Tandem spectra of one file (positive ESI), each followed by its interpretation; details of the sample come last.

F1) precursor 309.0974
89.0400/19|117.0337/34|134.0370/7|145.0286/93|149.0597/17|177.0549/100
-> C15H17O7+; most likely C15H16O7 as [M+H]+. No structure assigned. Class: Cinnamic acids and derivatives. Confidence 0.87. It comes off at 669 s.
Peak formulas, by exact mass: m/z 89.0400 C7H5+ | m/z 117.0337 C8H5O+ | m/z 145.0286 C9H5O2+ | m/z 149.0597 C9H9O2+ | m/z 177.0549 C10H9O3+

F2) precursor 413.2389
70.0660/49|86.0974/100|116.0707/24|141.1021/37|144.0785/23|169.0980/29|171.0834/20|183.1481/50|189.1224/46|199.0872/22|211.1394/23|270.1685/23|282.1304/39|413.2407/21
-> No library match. No formula scored well. Fragments with one fitting formula: 116.0707 C5H10NO2+, 86.0974 C5H12N+, 70.0660 C4H8N+. Possible markers: 86.0974 (leucine or isoleucine immonium), 70.0660 (proline immonium). It comes off at 669 s.

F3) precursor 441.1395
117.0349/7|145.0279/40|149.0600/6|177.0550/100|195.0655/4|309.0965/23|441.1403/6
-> C20H25O11+; most likely C20H26O12 as [M+H-H2O]+. No structure assigned. Class: Cinnamic acids and derivatives. Confidence 0.78. It comes off at 669 s.
Structure candidates for C20H26O12 [M+H-H2O]+, most likely first: 0.05 COc1cc(C=CC(=O)OCC2OC(OCC3OC(O)C(O)C3O)C(O)C2O)ccc1O | 0.04 COc1cc(C=CC(=O)OCC2OC(OC3C(O)OCC(O)C3O)C(O)C2O)ccc1O | 0.04 2'-(E)-Feruloyl-3-(arabinosylxylose), COc1cc(C=CC(=O)OC2C(OC3C(O)COC(O)C3O)OC(CO)C2O)ccc1O | 0.87 other
Peak formulas, by exact mass: m/z 117.0349 C8H5O+ | m/z 145.0279 C9H5O2+ | m/z 149.0600 C9H9O2+ | m/z 177.0550 C10H9O3+ | m/z 195.0655 C10H11O4+ | m/z 309.0965 C15H17O7+ | m/z 441.1403 C20H25O11+ (precursor)

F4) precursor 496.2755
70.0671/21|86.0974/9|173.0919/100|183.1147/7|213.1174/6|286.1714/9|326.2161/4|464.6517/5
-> Ion formula probably C23H38N5O7+. This spectrum alone may not be enough to confirm it. Confidence 0.57. It comes off at 670 s.
Peak formulas, by exact mass: m/z 86.0974 C5H12N+ | m/z 173.0919 C7H13N2O3+ | m/z 286.1714 C8H24N5O6+

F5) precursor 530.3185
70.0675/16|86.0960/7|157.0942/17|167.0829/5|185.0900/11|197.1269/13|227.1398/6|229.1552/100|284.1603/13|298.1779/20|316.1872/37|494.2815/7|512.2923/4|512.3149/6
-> Ion formula probably C24H44N5O8+. Confidence 0.51. It comes off at 670 s.
Peak formulas, by exact mass: m/z 86.0960 C5H12N+ | m/z 167.0829 C8H11N2O2+ | m/z 185.0900 C6H11N5O2+• | m/z 197.1269 C8H15N5O+• | m/z 227.1398 C11H19N2O3+ | m/z 229.1552 C11H21N2O3+ | m/z 284.1603 C13H22N3O4+ | m/z 298.1779 C14H24N3O4+ | m/z 316.1872 C14H26N3O5+

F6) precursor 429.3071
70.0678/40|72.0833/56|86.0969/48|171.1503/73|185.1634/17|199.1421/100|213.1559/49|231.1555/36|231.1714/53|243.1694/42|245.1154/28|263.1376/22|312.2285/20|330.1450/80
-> Ion formula probably C21H41N4O5+. It comes off at 671 s.

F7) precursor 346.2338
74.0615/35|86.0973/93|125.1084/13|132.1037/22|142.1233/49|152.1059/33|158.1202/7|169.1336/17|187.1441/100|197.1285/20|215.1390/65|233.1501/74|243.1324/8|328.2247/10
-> [M+H]+ of C16H31N3O5; a weak lead is Thr-Leu-Ile, CCC(C)C(NC(=O)C(CC(C)C)NC(=O)C(N)C(C)O)C(=O)O or something close to it. Class: Polypeptides. Confidence 0.52. It comes off at 672 s.
Structure candidates for C16H31N3O5 [M+H]+, most likely first: 0.13 Thr-Ile-Ile, CCC(C)C(NC(=O)C(NC(=O)C(N)C(C)O)C(C)CC)C(=O)O | 0.07 Thr-Ile-Leu, CCC(C)C(NC(=O)C(N)C(C)O)C(=O)NC(CC(C)C)C(=O)O | 0.05 Thr-Leu-Ile, CCC(C)C(NC(=O)C(CC(C)C)NC(=O)C(N)C(C)O)C(=O)O | 0.75 other
Peak formulas, by exact mass: m/z 86.0973 C5H12N+ | m/z 125.1084 C7H13N2+ | m/z 142.1233 C8H16NO+ | m/z 169.1336 C9H17N2O+ | m/z 187.1441 C9H19N2O2+ | m/z 197.1285 C10H17N2O2+ | m/z 215.1390 C10H19N2O3+ | m/z 233.1501 C10H21N2O4+ | m/z 328.2247 C16H30N3O4+ (loss of H2O)

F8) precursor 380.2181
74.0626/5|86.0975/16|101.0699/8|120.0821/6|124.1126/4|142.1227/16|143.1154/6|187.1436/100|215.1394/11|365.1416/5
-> [M+H]+ of C19H29N3O5; a weak lead is Thr-Ile-Phe, CCC(C)C(NC(=O)C(N)C(C)O)C(=O)NC(Cc1ccccc1)C(=O)O or something close to it. Class: Polypeptides. Confidence 0.53. It comes off at 673 s.
Structure candidates for C19H29N3O5 [M+H]+, most likely first: 0.42 Thr-Ile-Phe, CCC(C)C(NC(=O)C(N)C(C)O)C(=O)NC(Cc1ccccc1)C(=O)O | 0.07 Thr-Leu-Phe, CC(C)CC(NC(=O)C(N)C(C)O)C(=O)NC(Cc1ccccc1)C(=O)O | 0.51 other
Peak formulas, by exact mass: m/z 86.0975 C5H12N+ | m/z 120.0821 C8H10N+ | m/z 124.1126 C8H14N+ | m/z 142.1227 C8H16NO+ | m/z 187.1436 C9H19N2O2+ | m/z 215.1394 C10H19N2O3+

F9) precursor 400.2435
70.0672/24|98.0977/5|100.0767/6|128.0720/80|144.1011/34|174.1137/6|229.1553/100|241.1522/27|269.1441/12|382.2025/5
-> C19H34N3O6+; most likely C19H33N3O6 as [M+H]+. No structure assigned. Confidence 0.88. It comes off at 673 s.
Peak formulas, by exact mass: m/z 98.0977 C6H12N+ | m/z 100.0767 C5H10NO+ | m/z 128.0720 C6H10NO2+ | m/z 174.1137 C8H16NO3+ | m/z 229.1553 C11H21N2O3+

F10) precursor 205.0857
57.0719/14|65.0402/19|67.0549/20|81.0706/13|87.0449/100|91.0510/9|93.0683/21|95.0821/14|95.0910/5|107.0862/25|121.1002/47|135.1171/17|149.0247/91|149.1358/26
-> Composition C12H13O3+; not identified further. A better scan would help confirm this. Confidence 0.94. It comes off at 678 s.
Peak formulas, by exact mass: m/z 67.0549 C5H7+ | m/z 81.0706 C6H9+ | m/z 87.0449 C4H7O2+ | m/z 107.0862 C8H11+ (loss of C4H2O3) | m/z 149.0247 C8H5O3+ (loss of C4H8)

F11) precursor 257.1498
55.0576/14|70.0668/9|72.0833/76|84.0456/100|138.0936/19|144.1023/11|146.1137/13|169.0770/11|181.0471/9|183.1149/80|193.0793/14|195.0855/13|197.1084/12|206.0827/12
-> Ion formula probably C12H21N2O4+. This spectrum alone may not be enough to confirm it. Some main peaks are unassigned, so the spectrum may be mixed. It comes off at 679 s.

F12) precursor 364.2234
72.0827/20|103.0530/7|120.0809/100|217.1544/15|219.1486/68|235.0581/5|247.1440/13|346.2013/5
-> [M+H]+ of C19H29N3O4; a weak lead is Val-Phe-Val, CC(C)C(N)C(=O)NC(Cc1ccccc1)C(=O)NC(C(=O)O)C(C)C or something close to it. Class: Polypeptides. Confidence 0.52. It comes off at 679 s.
Structure candidates for C19H29N3O4 [M+H]+, most likely first: 0.30 Phe-Val-Val, CC(C)C(NC(=O)C(NC(=O)C(N)Cc1ccccc1)C(C)C)C(=O)O | 0.05 Val-Phe-Val, CC(C)C(N)C(=O)NC(Cc1ccccc1)C(=O)NC(C(=O)O)C(C)C | 0.65 other
Peak formulas, by exact mass: m/z 120.0809 C8H10N+ | m/z 217.1544 C10H21N2O3+ | m/z 219.1486 C13H19N2O+ | m/z 247.1440 C14H19N2O2+

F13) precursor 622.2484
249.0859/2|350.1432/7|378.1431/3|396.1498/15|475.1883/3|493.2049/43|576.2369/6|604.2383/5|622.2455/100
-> C29H37N5NaO9+; most likely C29H37N5O9 as [M+Na]+. No structure assigned. Another ion of the same compound would help confirm this. Confidence 0.86. It comes off at 679 s.
Peak formulas, by exact mass: m/z 249.0859 C10H14N2NaO4+ | m/z 604.2383 C29H35N5NaO8+ (loss of H2O) | m/z 622.2455 C29H37N5NaO9+ (precursor)

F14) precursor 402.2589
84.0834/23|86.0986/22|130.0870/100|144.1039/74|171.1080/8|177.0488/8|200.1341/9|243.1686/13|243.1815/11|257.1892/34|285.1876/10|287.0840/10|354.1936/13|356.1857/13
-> Composition C19H36N3O6+; not identified further. A better scan would help confirm this. It comes off at 680 s.

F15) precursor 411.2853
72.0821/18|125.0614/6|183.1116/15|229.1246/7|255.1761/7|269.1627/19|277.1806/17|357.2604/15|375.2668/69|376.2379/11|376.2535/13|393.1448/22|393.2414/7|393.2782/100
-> Ion formula probably C22H39N2O5+. Confidence 0.81. It comes off at 680 s.
Peak formulas, by exact mass: m/z 72.0821 C4H10N+ | m/z 269.1627 C14H23NO4+• | m/z 277.1806 C17H25O3+ | m/z 375.2668 C22H35N2O3+ (loss of 2 H2O) | m/z 393.2782 C22H37N2O4+ (loss of H2O)

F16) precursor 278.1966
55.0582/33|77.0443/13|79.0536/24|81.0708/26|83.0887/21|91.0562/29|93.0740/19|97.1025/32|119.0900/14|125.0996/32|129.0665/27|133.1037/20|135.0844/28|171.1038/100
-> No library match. No formula scored well. Fragments with one fitting formula: 97.1025 C7H13+, 81.0708 C6H9+. It comes off at 681 s.

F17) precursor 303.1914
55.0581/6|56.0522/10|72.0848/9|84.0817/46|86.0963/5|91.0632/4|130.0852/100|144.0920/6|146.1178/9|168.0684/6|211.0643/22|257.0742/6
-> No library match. No formula scored well. Fragments with one fitting formula: 86.0963 C5H12N+, 84.0817 C5H10N+. Possible markers: 84.0817 (lysine or pipecolate immonium). It comes off at 681 s.

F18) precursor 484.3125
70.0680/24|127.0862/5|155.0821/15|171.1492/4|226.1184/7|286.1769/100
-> C23H42N5O6+; most likely C23H41N5O6 as [M+H]+. No structure assigned. Confidence 0.80. It comes off at 681 s.
Peak formulas, by exact mass: m/z 127.0862 C6H11N2O+ | m/z 155.0821 C7H11N2O2+ | m/z 171.1492 C9H19N2O+ | m/z 226.1184 C10H16N3O3+ | m/z 286.1769 C13H24N3O4+

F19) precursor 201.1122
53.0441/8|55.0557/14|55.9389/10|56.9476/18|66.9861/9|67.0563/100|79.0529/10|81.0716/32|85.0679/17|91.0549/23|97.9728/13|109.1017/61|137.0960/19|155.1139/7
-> Ion formula probably C10H17O4+. A better scan would help confirm this. Some main peaks are unassigned, so the spectrum may be mixed. It comes off at 682 s.

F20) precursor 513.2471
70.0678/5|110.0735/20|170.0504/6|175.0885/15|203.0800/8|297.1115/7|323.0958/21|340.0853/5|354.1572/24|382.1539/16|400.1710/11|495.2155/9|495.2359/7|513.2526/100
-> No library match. No formula scored well. Mass differences fit H2O to 495.2359. It comes off at 682 s.

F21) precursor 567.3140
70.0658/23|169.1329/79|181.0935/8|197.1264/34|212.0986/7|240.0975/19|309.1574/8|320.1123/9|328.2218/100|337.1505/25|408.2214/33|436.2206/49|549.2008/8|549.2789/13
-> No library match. No formula scored well. Fragments with one fitting formula: 70.0658 C4H8N+. Possible markers: 70.0658 (proline immonium). It comes off at 682 s.

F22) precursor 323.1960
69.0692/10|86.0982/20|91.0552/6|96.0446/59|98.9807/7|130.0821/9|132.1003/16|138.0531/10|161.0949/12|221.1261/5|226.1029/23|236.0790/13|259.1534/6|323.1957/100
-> Composition C17H27N2O4+; not identified further. A better scan would help confirm this. It comes off at 683 s.

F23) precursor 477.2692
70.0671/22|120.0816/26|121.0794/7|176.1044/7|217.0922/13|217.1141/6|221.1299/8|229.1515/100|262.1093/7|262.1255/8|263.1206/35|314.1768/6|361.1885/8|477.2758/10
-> Ion formula probably C24H37N4O6+. A better scan would help confirm this. Some main peaks are unassigned, so the spectrum may be mixed. It comes off at 683 s.

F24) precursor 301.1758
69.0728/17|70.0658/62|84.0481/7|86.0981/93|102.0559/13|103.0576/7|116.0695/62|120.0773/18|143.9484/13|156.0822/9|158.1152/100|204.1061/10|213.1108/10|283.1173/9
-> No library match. No formula scored well. Fragments with one fitting formula: 156.0822 C11H10N+, 102.0559 C4H8NO2+, 70.0658 C4H8N+. Possible markers: 70.0658 (proline immonium). It comes off at 684 s.

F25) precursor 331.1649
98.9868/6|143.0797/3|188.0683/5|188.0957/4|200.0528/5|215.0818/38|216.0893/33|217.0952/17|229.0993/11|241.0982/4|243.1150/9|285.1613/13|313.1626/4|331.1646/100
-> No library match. No formula scored well. Mass differences fit CH2O2 to 285.1613. It comes off at 684 s.

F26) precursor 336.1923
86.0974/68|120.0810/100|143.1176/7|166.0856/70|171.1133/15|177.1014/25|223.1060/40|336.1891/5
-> [M+H]+ of C17H25N3O4; a weak lead is Ile-Gly-Phe, CCC(C)C(N)C(=O)NCC(=O)NC(Cc1ccccc1)C(=O)O or something close to it. Class: Polypeptides. Confidence 0.58. It comes off at 684 s.
Structure candidates for C17H25N3O4 [M+H]+, most likely first: 0.58 Ile-Gly-Phe, CCC(C)C(N)C(=O)NCC(=O)NC(Cc1ccccc1)C(=O)O | 0.15 Leu-Gly-Phe, CC(C)CC(N)C(=O)NCC(=O)NC(Cc1ccccc1)C(=O)O | 0.27 other
Peak formulas, by exact mass: m/z 86.0974 C5H12N+ | m/z 120.0810 C8H10N+ | m/z 143.1176 C7H15N2O+ | m/z 166.0856 C9H12NO2+ | m/z 171.1133 C8H15N2O2+ | m/z 336.1891 C17H26N3O4+ (precursor)

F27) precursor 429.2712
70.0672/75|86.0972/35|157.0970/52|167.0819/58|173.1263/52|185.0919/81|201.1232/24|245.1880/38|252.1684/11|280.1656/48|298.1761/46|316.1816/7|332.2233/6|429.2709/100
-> C20H37N4O6+; most likely C20H36N4O6 as [M+H]+. No structure assigned. Class: Polypeptides. Confidence 0.89. It comes off at 684 s.
Peak formulas, by exact mass: m/z 86.0972 C5H12N+ | m/z 157.0970 C7H13N2O2+ | m/z 167.0819 C8H11N2O2+ | m/z 185.0919 C8H13N2O3+ | m/z 201.1232 C9H17N2O3+ | m/z 245.1880 C12H25N2O3+ | m/z 280.1656 C14H22N3O3+ | m/z 298.1761 C14H24N3O4+ | m/z 429.2709 C20H37N4O6+ (precursor)

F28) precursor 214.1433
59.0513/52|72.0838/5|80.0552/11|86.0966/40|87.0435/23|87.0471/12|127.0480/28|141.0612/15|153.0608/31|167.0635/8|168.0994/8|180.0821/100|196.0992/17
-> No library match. No formula scored well. Fragments with one fitting formula: 87.0435 C4H7O2+, 86.0966 C5H12N+. Possible markers: 86.0966 (leucine or isoleucine immonium). It comes off at 685 s.

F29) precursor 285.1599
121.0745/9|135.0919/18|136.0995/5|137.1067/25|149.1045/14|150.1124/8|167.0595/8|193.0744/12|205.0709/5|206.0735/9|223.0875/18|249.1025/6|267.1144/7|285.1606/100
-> C17H21N2O2+; most likely C17H20N2O2 as [M+H]+. No structure assigned. It comes off at 685 s.

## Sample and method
Source given for the study: vinegar
MS platform: Agilent 5977B,  TripleTOF5600
Material: commercial vinegar
Project: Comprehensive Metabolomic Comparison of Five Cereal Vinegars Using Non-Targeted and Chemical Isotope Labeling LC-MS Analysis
